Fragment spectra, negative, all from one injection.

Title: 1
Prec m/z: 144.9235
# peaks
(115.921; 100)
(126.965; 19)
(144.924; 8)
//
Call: Likely inorganic or metal-containing ion.

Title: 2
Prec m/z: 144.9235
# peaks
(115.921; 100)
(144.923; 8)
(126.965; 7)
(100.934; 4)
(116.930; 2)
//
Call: Likely inorganic or metal-containing ion.

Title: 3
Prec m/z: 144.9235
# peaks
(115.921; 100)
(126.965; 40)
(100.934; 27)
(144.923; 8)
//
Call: Likely inorganic or metal-containing ion.

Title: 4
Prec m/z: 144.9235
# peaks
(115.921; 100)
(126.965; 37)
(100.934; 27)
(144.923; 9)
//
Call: Likely inorganic or metal-containing ion.

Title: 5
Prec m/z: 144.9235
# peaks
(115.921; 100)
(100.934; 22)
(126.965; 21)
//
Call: Likely inorganic or metal-containing ion.

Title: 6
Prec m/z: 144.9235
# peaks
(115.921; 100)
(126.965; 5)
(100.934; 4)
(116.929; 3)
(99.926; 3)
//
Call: Likely inorganic or metal-containing ion.

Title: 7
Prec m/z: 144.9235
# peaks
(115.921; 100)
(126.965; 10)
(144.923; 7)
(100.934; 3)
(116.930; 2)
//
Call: Likely inorganic or metal-containing ion.

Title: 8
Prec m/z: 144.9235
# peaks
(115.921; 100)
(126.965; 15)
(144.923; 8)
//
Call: Likely inorganic or metal-containing ion.

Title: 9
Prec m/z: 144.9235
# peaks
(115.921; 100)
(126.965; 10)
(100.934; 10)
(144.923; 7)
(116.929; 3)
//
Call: Likely inorganic or metal-containing ion.

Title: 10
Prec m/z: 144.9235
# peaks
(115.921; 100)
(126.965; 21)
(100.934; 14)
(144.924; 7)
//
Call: Likely inorganic or metal-containing ion.

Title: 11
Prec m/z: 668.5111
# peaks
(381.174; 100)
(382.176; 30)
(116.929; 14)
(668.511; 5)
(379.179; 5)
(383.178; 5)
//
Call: The ion is C38H70NO8-. This scan alone may not settle the call. Some main peaks are unassigned, so the spectrum may be mixed.

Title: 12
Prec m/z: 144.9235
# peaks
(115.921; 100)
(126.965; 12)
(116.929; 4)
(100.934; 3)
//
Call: Likely inorganic or metal-containing ion.

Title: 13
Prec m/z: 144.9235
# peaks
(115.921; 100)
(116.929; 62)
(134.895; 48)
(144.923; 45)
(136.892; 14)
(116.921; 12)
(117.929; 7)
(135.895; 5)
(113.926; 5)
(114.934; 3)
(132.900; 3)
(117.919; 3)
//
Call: Likely inorganic or metal-containing ion.

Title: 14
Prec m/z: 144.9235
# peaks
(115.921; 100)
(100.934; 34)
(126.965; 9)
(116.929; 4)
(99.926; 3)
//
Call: Likely inorganic or metal-containing ion.

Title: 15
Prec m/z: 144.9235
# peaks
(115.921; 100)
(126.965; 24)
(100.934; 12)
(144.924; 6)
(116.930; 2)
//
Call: Likely inorganic or metal-containing ion.

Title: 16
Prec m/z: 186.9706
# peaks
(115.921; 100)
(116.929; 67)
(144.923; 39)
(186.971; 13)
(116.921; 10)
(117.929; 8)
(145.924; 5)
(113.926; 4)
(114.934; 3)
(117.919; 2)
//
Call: Likely inorganic or metal-containing ion.

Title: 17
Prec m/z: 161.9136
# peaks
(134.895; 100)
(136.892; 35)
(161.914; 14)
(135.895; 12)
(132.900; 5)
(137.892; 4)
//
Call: Likely inorganic or metal-containing ion.

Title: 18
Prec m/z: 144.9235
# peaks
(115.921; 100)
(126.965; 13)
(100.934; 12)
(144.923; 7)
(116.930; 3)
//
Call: Likely inorganic or metal-containing ion.

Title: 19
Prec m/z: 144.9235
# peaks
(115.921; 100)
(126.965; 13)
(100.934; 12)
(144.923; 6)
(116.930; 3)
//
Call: Likely inorganic or metal-containing ion.

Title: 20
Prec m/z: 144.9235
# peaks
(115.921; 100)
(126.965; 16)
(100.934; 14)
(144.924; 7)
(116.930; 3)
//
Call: Likely inorganic or metal-containing ion.

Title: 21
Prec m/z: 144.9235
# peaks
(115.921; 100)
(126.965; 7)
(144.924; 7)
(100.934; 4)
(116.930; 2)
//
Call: Likely inorganic or metal-containing ion.

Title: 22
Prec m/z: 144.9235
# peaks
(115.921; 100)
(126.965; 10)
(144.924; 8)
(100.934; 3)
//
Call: Likely inorganic or metal-containing ion.

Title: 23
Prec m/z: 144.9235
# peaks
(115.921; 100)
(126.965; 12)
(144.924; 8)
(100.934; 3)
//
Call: Likely inorganic or metal-containing ion.

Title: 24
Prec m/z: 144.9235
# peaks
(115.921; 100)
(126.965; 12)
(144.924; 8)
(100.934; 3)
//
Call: Likely inorganic or metal-containing ion.

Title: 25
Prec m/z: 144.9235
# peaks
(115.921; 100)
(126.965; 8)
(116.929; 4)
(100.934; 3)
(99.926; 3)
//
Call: Likely inorganic or metal-containing ion.

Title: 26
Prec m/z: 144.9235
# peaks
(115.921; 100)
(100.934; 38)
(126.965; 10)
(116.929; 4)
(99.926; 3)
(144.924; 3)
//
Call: Likely inorganic or metal-containing ion.

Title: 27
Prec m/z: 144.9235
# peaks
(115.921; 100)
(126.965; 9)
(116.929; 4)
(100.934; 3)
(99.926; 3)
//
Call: Likely inorganic or metal-containing ion.

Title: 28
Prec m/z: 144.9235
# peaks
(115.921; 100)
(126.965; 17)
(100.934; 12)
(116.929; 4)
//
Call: Likely inorganic or metal-containing ion.

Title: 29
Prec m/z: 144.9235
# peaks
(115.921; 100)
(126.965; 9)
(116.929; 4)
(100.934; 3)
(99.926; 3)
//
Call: Likely inorganic or metal-containing ion.
